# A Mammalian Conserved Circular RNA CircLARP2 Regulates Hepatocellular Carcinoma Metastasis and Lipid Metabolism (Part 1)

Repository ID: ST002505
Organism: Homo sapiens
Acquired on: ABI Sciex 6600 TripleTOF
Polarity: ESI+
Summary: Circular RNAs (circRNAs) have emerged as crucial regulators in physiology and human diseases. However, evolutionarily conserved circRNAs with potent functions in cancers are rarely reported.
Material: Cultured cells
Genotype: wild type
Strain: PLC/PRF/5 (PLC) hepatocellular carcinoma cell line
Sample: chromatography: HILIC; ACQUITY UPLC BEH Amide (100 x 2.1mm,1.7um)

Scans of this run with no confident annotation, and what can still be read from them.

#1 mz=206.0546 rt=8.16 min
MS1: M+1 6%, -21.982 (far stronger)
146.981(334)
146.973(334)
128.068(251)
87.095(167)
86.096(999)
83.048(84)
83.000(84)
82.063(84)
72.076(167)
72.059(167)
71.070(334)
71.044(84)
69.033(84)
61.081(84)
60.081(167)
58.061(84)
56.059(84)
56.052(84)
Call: Tentatively Phosphocholine, C[N+](C)(C)CCOP(=O)([O-])O (C5H14NO4P, [M+Na]+). Estimated probability 0.56.
Possible structures for C5H14NO4P [M+Na]+ (probability): 0.56 Phosphocholine, C[N+](C)(C)CCOP(=O)([O-])O; 0.44 none of these
Assigned peaks: 60.081 C3H10N+; 69.033 C4H5O+; 82.063 C3H9NNa+; 83.048 C3H8NaO+; 86.096 C5H12N+; 146.981 C2H5NaO4P+

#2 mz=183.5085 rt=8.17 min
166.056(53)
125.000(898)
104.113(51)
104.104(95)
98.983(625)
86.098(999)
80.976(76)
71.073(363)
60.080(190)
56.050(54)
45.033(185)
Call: No confident formula. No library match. The spectrum may be mixed.

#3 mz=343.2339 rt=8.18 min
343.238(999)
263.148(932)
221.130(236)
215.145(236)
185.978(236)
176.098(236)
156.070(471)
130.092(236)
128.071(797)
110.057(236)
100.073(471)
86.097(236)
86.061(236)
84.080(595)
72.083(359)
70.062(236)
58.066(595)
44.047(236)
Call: By mass alone: 86.097 C5H12N+, 86.061 C4H8NO+, 84.080 C5H10N+, 58.066 C3H8N+. No confident formula. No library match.

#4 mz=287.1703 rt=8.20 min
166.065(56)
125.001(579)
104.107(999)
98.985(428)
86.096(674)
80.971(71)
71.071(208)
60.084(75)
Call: Ion formula probably C12H23N4O4+. The call may need more than this one scan. Estimated probability 0.60.
Assigned peaks: 86.096 C5H12N+; 104.107 C5H14NO+

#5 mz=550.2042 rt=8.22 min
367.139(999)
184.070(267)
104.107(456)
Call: By mass alone: 104.107 C5H14NO+. Ranked ion formulas (unconfirmed): C28H33NNaO9+ (score 0.09, explains 100%). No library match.

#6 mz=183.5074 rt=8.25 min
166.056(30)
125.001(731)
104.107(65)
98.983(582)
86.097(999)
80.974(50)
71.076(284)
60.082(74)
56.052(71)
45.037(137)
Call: No confident formula. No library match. The spectrum may be mixed.

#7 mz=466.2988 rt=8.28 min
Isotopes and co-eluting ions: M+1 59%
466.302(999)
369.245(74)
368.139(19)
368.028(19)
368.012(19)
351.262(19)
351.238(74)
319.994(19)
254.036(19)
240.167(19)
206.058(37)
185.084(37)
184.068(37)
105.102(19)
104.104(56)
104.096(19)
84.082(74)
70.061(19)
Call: By mass alone: 105.102 C4H13N2O+, 84.082 C5H10N+. No confident formula. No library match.

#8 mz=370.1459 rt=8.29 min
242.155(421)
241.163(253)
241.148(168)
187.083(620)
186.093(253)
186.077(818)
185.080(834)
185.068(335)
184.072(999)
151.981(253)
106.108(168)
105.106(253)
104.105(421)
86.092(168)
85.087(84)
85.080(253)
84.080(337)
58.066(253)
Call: By mass alone: 104.105 C5H14NO+, 84.080 C5H10N+, 58.066 C3H8N+. No confident formula. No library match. The spectrum may be mixed.

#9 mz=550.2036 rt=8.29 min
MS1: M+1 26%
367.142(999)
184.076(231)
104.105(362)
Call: By mass alone: 104.105 C5H14NO+. Ranked ion formulas (unconfirmed): C23H37NO12P+ (score 0.29, explains 100%); C28H33NNaO9+ (score 0.19, explains 100%). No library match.

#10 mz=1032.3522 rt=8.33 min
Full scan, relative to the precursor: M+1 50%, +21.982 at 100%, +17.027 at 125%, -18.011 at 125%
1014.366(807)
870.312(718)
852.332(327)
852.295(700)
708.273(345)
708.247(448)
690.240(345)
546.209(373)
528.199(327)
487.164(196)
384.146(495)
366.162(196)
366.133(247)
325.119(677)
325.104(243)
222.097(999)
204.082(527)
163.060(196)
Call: Ion formula probably C38H66NO31+. Estimated probability 0.56.
Assigned peaks: 163.060 C6H11O5+; 204.082 C15H10N+; 222.097 C8H16NO6+; 325.104 C19H17O5+; 325.119 C23H17O2+; 366.133 C21H20NO5+; 487.164 C18H31O15+; 690.240 C26H44NO20+; 708.273 C23H50NO23+; 852.295 C32H54NO25+; 852.332 C33H58NO24+; 870.312 C32H56NO26+

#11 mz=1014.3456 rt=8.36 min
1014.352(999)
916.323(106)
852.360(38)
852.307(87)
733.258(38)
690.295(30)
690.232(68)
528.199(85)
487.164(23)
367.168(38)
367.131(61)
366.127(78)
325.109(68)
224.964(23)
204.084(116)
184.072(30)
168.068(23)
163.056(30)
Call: Ion formula probably C38H64NO30+. Estimated probability 0.58.
Possible structures for C38H63NO30 [M+H]+ (probability): 0.10 CC(=O)NC1C(O)OC(CO)C(O)C1OC1OC(CO)C(OC2OC(CO)C(O)C(OC3OC(C(=O)O)C(O)C(O)C3OC3OC(C)C(O)C(O)C3O)C2O)C(O)C1OC1OC(C)C(O)C(O)C1O; 0.09 CC(=O)NC1C(O)OC(CO)C(O)C1OC1OC(CO)C(O)C(OC2OC(CO)C(O)C(OC3OC(C(=O)O)C(O)C(O)C3OC3OC(C)C(O)C(O)C3O)C2O)C1OC1OC(C)C(O)C(O)C1O; 0.81 none of these
Assigned peaks: 367.131 C25H19O3+; 367.168 C26H23O2+; 690.232 C22H44NO23+; 690.295 C31H48NO16+; 733.258 C25H49O24+; 852.307 C36H54NO22+; 916.323 C37H58NO25+; 1014.352 precursor

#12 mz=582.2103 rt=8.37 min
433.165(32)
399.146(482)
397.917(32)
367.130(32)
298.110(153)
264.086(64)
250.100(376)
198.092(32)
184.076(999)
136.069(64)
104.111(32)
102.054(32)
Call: Ranked ion formulas (unconfirmed): C34H32NO8+ (score 0.29, explains 76%). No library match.

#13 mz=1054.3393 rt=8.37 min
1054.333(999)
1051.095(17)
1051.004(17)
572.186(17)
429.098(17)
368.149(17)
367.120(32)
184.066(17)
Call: Ion formula probably C38H65NNaO31+.

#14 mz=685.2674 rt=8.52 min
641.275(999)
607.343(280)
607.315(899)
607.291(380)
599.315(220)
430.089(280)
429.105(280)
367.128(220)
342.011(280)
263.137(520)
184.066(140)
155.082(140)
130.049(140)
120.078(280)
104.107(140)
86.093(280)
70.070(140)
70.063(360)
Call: Neutral losses: CO2 to 641.275. By mass alone: 104.107 C5H14NO+. No confident formula. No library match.

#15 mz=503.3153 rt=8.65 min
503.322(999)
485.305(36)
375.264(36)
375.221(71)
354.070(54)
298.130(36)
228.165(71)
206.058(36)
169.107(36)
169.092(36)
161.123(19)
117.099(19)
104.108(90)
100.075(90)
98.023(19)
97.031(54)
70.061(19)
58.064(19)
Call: Neutral losses: H2O to 485.305. By mass alone: 58.064 C3H8N+. No confident formula. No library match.

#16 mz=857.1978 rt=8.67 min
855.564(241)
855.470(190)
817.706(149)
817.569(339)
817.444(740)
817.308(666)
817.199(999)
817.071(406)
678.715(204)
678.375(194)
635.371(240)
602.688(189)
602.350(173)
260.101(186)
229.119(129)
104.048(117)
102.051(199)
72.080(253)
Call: By mass alone: 72.080 C4H10N+. No confident formula. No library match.

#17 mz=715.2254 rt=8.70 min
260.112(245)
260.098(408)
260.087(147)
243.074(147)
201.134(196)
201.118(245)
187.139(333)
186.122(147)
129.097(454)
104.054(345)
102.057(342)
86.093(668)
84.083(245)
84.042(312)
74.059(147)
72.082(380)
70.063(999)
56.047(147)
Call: By mass alone: 74.059 C3H8NO+, 72.082 C4H10N+. No confident formula. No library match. The spectrum may be mixed.

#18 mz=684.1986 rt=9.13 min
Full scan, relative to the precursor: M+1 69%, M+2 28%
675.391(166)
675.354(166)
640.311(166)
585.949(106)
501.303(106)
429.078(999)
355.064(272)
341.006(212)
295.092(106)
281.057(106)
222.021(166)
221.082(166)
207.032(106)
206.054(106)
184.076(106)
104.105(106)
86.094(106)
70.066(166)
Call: By mass alone: 104.105 C5H14NO+, 70.066 C4H8N+. No confident formula. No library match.

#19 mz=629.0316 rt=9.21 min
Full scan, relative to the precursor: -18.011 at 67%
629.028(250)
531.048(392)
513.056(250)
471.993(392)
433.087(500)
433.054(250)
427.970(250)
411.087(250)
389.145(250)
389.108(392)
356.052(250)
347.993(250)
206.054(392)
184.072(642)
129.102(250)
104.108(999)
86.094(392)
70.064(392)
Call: By mass alone: 104.108 C5H14NO+, 70.064 C4H8N+. No confident formula. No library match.

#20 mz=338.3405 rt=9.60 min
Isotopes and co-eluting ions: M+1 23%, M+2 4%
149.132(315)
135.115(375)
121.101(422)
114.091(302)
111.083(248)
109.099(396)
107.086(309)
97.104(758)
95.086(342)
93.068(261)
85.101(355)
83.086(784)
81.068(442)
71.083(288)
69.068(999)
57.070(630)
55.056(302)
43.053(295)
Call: Ion formula C22H44NO+; adduct and structure open. A better scan would help confirm this. Estimated probability 0.98.
Assigned peaks: 43.053 C3H7+; 57.070 C4H9+; 83.086 C6H11+; 85.101 C6H13+; 95.086 C7H11+; 107.086 C8H11+; 114.091 C6H12NO+; 121.101 C9H13+; 149.132 C11H17+

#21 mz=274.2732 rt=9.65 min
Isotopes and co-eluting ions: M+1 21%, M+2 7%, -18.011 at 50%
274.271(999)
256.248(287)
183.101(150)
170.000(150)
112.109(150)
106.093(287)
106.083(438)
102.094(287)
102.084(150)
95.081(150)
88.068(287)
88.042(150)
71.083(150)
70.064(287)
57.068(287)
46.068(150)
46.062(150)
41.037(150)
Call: Ion formula probably C16H36NO2+. Some main peaks are unassigned, so the spectrum may be mixed.

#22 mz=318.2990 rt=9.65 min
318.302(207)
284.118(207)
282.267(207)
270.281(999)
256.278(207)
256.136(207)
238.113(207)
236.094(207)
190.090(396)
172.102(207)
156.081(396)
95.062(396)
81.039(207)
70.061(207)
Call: Ion formula probably C18H40NO3+. A better scan would help confirm this. Some main peaks are unassigned, so the spectrum may be mixed. The spectrum may be mixed.

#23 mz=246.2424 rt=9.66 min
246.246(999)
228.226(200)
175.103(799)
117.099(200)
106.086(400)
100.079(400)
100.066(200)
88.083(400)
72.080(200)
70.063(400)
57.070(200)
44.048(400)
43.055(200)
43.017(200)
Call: By mass alone: 106.086 C4H12NO2+, 72.080 C4H10N+, 57.070 C4H9+, 44.048 C2H6N+, 43.055 C3H7+, 43.017 C2H3O+. No confident formula. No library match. The spectrum may be mixed.

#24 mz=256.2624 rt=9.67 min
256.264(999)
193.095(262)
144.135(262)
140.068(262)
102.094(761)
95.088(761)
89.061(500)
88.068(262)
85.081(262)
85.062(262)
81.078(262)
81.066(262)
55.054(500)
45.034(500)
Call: Ion formula probably C16H34NO+. A better scan would help confirm this. Some main peaks are unassigned, so the spectrum may be mixed.

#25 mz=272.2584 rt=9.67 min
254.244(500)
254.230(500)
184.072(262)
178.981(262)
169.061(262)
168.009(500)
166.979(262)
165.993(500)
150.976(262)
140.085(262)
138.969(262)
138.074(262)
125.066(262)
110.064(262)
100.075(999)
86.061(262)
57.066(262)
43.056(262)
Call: Ion formula C16H34NO2+; adduct and structure open. Some main peaks are unassigned, so the spectrum may be mixed. The spectrum may be mixed.
